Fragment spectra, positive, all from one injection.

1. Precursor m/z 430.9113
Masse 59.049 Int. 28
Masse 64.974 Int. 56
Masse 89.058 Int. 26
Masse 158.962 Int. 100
Reads as inorganic or metal-containing ion. (p = 0.65). Retention time: 1710 s.

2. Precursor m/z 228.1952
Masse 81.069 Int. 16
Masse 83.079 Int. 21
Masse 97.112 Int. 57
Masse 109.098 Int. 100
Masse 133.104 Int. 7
The ion is C13H26NO2+. Some main peaks are unassigned, so the spectrum may be mixed. Retention time: 1573 s.

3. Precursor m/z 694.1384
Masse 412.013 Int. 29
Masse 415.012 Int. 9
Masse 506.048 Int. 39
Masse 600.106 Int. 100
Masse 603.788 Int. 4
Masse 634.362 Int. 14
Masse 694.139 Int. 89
Formula candidates: C33H28NO16+ (81% of fragment height). Under C33H28NO16+: fragment formulas: 415.012 C15H11O14+, 412.013 C15H10NO13+. Retention time: 1766 s.

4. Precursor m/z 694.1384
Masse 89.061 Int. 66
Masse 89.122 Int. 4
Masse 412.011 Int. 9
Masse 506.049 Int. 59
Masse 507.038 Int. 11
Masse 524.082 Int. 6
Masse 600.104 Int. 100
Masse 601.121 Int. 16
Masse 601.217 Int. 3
Best ion formula, uncertain: C36H31N3O6P3+. This scan alone may not settle the call. Retention time: 1682 s.

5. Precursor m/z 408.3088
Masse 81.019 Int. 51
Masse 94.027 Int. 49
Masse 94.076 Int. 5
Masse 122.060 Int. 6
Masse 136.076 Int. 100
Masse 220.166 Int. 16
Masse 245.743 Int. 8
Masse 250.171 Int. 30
By mass alone: 136.076 C8H10NO+, 122.060 C7H8NO+. Possible markers: 136.076 (tyrosine immonium). Retention time: 1614 s.

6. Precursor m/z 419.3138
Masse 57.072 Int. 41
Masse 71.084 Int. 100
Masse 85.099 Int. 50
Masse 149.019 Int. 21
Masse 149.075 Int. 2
The ion is C26H43O4+. This scan alone may not settle the call. Some main peaks are unassigned, so the spectrum may be mixed. Retention time: 1689 s.

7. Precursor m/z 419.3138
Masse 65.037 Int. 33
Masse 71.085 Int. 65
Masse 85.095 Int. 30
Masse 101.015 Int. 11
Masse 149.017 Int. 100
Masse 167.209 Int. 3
The ion is C26H43O4+. Some main peaks are unassigned, so the spectrum may be mixed. Retention time: 1781 s.

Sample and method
MS platform: 6530A Q-TOF LC/MS
Preparation in this study: Standards analysed by LC-MS/MS on an Agilent 6530A Q-TOF with collision energies of 10, 20 and 30 eV.
Run type: standard
Dataset: Schizokinen and its analogues - MS2 - molecular networking
Keywords: Schizokinen derivatives MS2
